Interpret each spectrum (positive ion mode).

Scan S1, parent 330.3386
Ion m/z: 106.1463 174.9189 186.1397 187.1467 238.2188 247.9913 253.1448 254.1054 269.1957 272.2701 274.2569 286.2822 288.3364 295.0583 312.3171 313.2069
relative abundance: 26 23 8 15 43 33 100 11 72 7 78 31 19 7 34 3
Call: Best ion formula, uncertain: C20H44NO2+. This scan alone may not settle the call. Much of the strong signal is not assigned to this ion. Eluted at 111 s.

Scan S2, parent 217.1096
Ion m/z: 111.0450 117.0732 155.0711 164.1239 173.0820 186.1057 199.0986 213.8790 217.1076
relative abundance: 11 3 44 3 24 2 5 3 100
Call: Mass differences fit H2O to 199.0986. Small ions: 173.0820 C8H13O4+, 155.0711 C8H11O3+, 111.0450 C6H7O2+. Eluted at 116 s.

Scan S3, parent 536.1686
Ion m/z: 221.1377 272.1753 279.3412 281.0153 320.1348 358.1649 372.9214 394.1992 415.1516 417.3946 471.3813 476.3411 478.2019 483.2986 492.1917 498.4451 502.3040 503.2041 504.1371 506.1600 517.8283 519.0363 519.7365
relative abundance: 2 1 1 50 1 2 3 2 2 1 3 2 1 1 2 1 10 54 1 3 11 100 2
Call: Likely siloxane background ion. This scan alone may not settle the call. Eluted at 117 s.

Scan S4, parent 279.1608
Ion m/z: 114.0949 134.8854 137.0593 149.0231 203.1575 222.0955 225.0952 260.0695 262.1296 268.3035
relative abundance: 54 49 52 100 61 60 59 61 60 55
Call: Best ion formula, uncertain: C16H23O4+. This scan alone may not settle the call. Eluted at 118 s.

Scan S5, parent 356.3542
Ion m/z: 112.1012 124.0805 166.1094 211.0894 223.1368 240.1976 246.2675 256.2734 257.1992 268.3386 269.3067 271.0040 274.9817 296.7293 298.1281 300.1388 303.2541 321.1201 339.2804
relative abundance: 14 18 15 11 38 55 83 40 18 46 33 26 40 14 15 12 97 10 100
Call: Best ion formula, uncertain: C22H46NO2+. Much of the strong signal is not assigned to this ion. Eluted at 120 s.

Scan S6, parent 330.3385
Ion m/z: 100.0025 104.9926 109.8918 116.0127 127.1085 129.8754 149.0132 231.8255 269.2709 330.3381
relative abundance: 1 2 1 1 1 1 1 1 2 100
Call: Best ion formula, uncertain: C20H44NO2+. Eluted at 121 s.

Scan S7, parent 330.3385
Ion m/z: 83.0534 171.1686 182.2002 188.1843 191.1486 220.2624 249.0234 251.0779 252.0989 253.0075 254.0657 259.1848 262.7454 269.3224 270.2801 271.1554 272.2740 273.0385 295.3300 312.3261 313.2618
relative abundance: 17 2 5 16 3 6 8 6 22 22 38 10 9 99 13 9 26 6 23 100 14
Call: Composition C20H44NO2+; not identified further. Eluted at 121 s.

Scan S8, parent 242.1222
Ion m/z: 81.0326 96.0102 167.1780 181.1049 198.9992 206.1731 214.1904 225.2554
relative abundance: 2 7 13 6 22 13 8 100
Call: Best ion formula, uncertain: C12H20NO2S+. This scan alone may not settle the call. Much of the strong signal is not assigned to this ion. Eluted at 122 s.

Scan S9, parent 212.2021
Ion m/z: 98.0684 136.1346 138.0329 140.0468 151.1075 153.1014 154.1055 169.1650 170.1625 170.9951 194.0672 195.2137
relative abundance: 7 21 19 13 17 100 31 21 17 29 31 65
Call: Best ion formula, uncertain: C13H26NO+. This scan alone may not settle the call. Much of the strong signal is not assigned to this ion. Eluted at 125 s.

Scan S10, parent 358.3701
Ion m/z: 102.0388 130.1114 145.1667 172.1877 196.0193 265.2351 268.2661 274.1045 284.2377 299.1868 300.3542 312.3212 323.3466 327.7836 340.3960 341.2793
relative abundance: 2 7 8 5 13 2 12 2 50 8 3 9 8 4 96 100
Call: Composition C22H48NO2+; not identified further. This scan alone may not settle the call. Much of the strong signal is not assigned to this ion. Eluted at 126 s.

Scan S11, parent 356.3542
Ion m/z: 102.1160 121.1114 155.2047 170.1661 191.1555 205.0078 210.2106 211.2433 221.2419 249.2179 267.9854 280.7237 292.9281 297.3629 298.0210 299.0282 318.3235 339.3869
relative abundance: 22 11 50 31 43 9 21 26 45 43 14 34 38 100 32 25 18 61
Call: Best ion formula, uncertain: C22H46NO2+. Much of the strong signal is not assigned to this ion. Eluted at 132 s.

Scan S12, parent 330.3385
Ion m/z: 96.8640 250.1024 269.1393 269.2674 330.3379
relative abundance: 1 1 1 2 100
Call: Best ion formula, uncertain: C20H44NO2+. Eluted at 132 s.

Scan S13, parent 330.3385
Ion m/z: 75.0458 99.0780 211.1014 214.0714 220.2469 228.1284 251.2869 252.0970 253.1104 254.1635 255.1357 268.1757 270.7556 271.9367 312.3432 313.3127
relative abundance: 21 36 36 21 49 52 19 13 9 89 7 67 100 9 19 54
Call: Best ion formula, uncertain: C20H44NO2+. Much of the strong signal is not assigned to this ion. Eluted at 132 s.

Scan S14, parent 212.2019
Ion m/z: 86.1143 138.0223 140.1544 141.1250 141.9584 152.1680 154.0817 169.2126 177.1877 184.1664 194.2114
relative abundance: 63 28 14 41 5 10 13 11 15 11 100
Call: Best ion formula, uncertain: C13H26NO+. Much of the strong signal is not assigned to this ion. Eluted at 148 s.

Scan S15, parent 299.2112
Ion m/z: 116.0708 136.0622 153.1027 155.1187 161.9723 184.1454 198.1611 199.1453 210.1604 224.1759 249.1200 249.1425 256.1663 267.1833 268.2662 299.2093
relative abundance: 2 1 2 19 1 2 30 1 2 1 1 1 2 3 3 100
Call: Small ions: 155.1187 C8H15N2O+, 153.1027 C8H13N2O+. Eluted at 155 s.

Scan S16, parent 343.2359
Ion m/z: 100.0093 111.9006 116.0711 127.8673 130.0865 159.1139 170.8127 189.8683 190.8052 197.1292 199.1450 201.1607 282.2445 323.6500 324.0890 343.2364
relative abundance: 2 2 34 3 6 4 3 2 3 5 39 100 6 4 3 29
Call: Ranked ion formulas (unconfirmed): C16H31N4O4+ (65% of fragment height). Small ions: 130.0865 C6H12NO2+, 116.0711 C5H10NO2+. Eluted at 156 s.

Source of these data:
Organism: Homo sapiens
Mass spectrometer: LTQ Orbitrap Velos
Time: 48 h
Treatment: viral protein NSP12 plasmid
Material: cells
Strain: HEK293T
Title: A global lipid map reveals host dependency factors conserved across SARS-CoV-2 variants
